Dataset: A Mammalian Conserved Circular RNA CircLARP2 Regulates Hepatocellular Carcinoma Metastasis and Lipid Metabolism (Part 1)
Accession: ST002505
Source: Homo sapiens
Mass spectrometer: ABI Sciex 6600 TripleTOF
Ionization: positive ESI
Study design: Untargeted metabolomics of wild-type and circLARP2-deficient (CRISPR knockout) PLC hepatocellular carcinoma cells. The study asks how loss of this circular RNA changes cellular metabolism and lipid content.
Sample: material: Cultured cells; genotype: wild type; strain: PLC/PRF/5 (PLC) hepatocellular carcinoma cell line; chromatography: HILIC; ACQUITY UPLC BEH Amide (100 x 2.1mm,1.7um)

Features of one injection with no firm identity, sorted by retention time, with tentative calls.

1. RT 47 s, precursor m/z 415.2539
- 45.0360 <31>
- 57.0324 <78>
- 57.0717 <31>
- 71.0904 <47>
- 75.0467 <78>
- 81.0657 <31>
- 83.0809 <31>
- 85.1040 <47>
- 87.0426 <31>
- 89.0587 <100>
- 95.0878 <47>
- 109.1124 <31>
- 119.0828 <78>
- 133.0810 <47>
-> Small ions: 89.0587 C4H9O2+, 87.0426 C4H7O2+, 57.0324 C3H5O+. No confident formula. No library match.

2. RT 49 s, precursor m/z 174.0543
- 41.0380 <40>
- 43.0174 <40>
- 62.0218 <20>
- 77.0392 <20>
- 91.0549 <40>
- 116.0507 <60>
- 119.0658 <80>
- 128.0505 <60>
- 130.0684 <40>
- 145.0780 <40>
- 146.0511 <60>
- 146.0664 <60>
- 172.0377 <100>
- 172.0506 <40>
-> Best ion formula, uncertain: C10H8NO2+. Much of the strong signal is not assigned to this ion. The spectrum may be mixed.

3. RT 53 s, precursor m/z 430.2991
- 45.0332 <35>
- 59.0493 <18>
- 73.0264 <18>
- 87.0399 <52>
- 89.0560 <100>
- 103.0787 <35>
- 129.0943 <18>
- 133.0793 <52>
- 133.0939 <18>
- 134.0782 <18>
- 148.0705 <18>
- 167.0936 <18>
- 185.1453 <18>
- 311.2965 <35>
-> Small ions: 59.0493 C3H7O+, 45.0332 C2H5O+. No confident formula. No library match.

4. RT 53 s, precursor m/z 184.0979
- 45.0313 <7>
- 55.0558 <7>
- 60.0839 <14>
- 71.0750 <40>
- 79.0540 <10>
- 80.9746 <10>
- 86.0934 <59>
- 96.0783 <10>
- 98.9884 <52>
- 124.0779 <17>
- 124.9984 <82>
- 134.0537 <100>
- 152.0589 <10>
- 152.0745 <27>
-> Best ion formula, uncertain: C9H14NO3+. This scan alone may not settle the call. Much of the strong signal is not assigned to this ion. The spectrum may be mixed.

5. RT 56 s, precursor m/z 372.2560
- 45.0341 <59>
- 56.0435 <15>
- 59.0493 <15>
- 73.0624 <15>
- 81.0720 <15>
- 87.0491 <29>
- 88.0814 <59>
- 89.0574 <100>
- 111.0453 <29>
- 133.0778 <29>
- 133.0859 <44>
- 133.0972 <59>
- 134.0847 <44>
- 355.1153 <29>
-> Small ions: 111.0453 C6H7O2+, 59.0493 C3H7O+, 45.0341 C2H5O+. No confident formula. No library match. The spectrum may be mixed.

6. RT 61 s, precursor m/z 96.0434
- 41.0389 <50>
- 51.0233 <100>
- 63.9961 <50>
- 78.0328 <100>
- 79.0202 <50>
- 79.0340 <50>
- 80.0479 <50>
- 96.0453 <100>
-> Best ion formula, uncertain: C5H6NO+. May be an in-source fragment.
Fragment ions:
- 96.0453 C5H6NO+ (precursor)
- 78.0328 C5H4N+ loss of H2O
- 51.0233 C4H3+ loss of CH3NO
- 41.0389 C3H5+ loss of C2HNO

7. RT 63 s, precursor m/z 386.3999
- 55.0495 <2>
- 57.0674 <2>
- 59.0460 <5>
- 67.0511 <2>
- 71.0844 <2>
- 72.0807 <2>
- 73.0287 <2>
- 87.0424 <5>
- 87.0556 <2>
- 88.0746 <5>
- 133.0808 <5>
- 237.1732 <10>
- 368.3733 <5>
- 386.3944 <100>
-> Small ions: 88.0746 C4H10NO+, 87.0556 C3H7N2O+, 73.0287 C3H5O2+, 72.0807 C4H10N+, 71.0844 C5H11+. No confident formula. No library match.

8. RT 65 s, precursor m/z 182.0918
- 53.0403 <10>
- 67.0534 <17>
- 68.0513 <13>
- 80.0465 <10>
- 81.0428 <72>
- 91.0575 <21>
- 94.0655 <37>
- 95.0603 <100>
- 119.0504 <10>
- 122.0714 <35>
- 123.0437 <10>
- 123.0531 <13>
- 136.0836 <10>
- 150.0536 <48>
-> Best ion formula, uncertain: C8H12N3O2+.
Fragment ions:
- 123.0437 C7H7O2+ loss of CH5N3
- 122.0714 C6H8N3+ loss of C2H4O2
- 95.0603 C5H7N2+ loss of C3H5NO2
- 94.0655 C6H8N+ loss of C2H4N2O2
- 67.0534 C5H7+ loss of C3H5N3O2

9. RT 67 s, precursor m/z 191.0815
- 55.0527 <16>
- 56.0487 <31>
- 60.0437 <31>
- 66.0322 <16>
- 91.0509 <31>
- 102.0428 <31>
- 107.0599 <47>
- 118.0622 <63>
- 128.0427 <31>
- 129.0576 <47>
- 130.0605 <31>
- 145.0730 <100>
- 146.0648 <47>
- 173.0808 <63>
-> Best ion formula, uncertain: C10H11N2O2+.

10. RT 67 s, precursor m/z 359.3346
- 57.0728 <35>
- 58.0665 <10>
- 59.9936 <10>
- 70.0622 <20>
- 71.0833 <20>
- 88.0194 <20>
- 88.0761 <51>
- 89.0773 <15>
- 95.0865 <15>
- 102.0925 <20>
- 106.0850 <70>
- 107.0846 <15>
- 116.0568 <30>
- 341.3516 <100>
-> Small ions: 106.0850 C4H12NO2+, 102.0925 C5H12NO+, 95.0865 C7H11+, 88.0761 C4H10NO+, 58.0665 C3H8N+. No confident formula. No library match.

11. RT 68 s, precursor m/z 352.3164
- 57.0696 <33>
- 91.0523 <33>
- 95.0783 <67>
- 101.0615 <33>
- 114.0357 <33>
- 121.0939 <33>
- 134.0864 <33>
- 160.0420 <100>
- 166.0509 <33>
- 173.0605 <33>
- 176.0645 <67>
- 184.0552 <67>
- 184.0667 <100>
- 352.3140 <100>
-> Composition C20H43NNaO2+; not identified further. Another ion of the same compound would help confirm this. The spectrum may be mixed.

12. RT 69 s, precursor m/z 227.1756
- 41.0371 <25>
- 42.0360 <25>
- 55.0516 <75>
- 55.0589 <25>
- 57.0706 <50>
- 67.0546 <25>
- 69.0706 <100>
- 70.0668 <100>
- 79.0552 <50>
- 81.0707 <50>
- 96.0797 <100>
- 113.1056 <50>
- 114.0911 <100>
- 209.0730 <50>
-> The ion at 114.0911 would be the monomer if this is a proton-bound dimer. Small ions: 81.0707 C6H9+, 79.0552 C6H7+, 69.0706 C5H9+, 67.0546 C5H7+, 57.0706 C4H9+, 41.0371 C3H5+. No confident formula. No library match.

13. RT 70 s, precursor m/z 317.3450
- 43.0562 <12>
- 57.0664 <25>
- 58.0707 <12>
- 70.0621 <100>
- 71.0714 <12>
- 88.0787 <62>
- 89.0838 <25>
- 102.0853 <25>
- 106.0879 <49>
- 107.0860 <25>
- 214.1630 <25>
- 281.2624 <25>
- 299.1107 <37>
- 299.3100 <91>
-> Small ions: 107.0860 C8H11+. No confident formula. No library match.

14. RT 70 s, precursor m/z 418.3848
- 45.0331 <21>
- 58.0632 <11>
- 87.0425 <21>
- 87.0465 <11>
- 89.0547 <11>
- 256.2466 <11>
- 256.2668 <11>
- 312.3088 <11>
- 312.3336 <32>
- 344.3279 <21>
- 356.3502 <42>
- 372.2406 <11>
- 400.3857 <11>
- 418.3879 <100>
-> Best ion formula, uncertain: C24H52NO4+. This scan alone may not settle the call.

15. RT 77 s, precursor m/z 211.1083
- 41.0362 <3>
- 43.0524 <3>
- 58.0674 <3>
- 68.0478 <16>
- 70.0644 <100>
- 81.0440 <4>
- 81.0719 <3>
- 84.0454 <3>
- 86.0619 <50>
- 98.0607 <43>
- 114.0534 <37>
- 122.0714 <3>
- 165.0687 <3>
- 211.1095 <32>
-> [M+H]+ of C10H14N2O3; a weak lead is Cyclic-Pro-hyp, O=C1C2CC(O)CN2C(=O)C2CCCN12 or something close to it.
Fragment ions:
- 211.1095 C10H15N2O3+ (precursor)
- 114.0534 C5H8NO2+ loss of C5H7NO
- 98.0607 C5H8NO+ loss of C5H7NO2
- 81.0440 C4H5N2+ loss of C6H10O3
- 70.0644 C4H8N+ loss of C6H7NO3
Possible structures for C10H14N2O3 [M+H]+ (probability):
- Cyclic-Pro-hyp, O=C1C2CC(O)CN2C(=O)C2CCCN12, p=58%
- not listed, p=42%

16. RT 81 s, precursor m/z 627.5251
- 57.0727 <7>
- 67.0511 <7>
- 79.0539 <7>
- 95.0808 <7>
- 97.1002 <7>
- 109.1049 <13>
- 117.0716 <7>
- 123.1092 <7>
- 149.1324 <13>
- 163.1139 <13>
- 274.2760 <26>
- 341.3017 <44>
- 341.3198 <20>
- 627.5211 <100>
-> Small ions: 149.1324 C11H17+, 97.1002 C7H13+. No confident formula. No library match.

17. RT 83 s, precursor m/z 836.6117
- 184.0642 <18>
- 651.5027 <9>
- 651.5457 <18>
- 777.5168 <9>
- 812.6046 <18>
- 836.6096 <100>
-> A weak lead: PC 38:2, C46H88NO8P, [M+Na]+. Another ion of the same compound would help confirm this.

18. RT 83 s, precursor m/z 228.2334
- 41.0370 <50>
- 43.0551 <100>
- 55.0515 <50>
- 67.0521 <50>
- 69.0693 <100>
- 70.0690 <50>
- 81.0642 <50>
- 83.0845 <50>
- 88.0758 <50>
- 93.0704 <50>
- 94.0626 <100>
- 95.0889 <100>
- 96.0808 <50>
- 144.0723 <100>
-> Best ion formula, uncertain: C14H30NO+. Another ion of the same compound would help confirm this. Much of the strong signal is not assigned to this ion. The spectrum may be mixed.

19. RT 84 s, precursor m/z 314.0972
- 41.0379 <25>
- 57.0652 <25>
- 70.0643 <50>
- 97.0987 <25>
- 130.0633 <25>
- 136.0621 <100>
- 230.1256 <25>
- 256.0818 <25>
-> Small ions: 70.0643 C4H8N+, 41.0379 C3H5+. Tentative formulas, best first: C12H16N3O7+ (68% of fragment height). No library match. The spectrum may be mixed.

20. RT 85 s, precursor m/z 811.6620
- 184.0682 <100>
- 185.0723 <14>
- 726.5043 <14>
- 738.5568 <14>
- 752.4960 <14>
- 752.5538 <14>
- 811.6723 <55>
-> Best ion formula, uncertain: C47H92N2O6P+.

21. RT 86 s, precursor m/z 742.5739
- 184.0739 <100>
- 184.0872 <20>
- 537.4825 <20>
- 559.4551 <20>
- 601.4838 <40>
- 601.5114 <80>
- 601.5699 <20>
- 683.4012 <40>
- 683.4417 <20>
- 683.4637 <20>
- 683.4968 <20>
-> Probably PC O-34:3, C42H80NO7P, as [M+H]+. The spectrum may be mixed.
Fragment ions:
- 683.4968 C39H72O7P+ loss of C3H9N
- 601.5699 C37H78O3P+ loss of C5H3NO4

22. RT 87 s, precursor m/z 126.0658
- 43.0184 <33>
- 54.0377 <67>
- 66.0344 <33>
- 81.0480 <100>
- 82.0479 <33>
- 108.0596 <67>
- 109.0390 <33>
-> Composition C5H8N3O+; not identified further. Much of the strong signal is not assigned to this ion.

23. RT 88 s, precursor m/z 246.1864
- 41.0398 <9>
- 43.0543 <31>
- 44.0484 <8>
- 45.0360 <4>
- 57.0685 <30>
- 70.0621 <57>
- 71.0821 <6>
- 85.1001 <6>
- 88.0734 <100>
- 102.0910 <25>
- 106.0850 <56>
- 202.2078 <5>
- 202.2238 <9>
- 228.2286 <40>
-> Small ions: 85.1001 C6H13+, 57.0685 C4H9+, 44.0484 C2H6N+, 43.0543 C3H7+, 41.0398 C3H5+. No confident formula. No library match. The spectrum may be mixed.

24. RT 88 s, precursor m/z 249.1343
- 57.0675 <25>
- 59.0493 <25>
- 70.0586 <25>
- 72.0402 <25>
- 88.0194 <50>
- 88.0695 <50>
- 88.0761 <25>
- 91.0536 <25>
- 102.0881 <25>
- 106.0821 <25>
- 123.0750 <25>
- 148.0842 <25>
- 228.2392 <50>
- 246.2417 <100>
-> Small ions: 88.0761 C4H10NO+, 59.0493 C3H7O+. No confident formula. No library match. The spectrum may be mixed.

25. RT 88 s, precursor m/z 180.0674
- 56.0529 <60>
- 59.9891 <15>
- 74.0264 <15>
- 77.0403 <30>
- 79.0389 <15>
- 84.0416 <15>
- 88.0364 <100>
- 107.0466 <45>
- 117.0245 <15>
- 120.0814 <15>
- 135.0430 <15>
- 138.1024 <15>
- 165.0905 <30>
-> Composition C6H14NO3S+; not identified further. This scan alone may not settle the call. Much of the strong signal is not assigned to this ion.

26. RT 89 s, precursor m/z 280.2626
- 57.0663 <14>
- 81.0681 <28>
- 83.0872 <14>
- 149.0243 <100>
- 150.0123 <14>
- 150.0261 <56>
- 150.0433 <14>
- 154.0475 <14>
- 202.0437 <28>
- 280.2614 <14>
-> Best ion formula, uncertain: C18H34NO+. The call may need more than this one scan. Much of the strong signal is not assigned to this ion. The spectrum may be mixed.

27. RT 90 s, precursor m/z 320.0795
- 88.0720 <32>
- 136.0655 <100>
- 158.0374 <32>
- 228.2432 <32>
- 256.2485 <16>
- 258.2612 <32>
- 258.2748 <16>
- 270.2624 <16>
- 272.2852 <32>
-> Composition C11H15N5NaO3S+; not identified further. Another ion of the same compound would help confirm this. The spectrum may be mixed.

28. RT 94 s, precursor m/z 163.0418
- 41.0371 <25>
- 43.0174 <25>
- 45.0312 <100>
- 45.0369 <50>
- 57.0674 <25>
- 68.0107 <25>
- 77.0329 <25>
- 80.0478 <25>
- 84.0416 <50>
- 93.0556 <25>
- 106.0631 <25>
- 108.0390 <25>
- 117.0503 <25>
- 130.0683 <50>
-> Composition C6H11O3S+; not identified further. Another ion of the same compound would help confirm this. Much of the strong signal is not assigned to this ion.

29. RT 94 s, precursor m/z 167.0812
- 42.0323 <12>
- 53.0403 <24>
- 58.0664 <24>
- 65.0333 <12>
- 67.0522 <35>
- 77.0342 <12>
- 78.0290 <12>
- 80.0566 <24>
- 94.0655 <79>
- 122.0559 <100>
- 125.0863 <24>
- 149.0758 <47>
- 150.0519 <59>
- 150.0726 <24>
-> Composition C8H11N2O2+; not identified further. Much of the strong signal is not assigned to this ion.
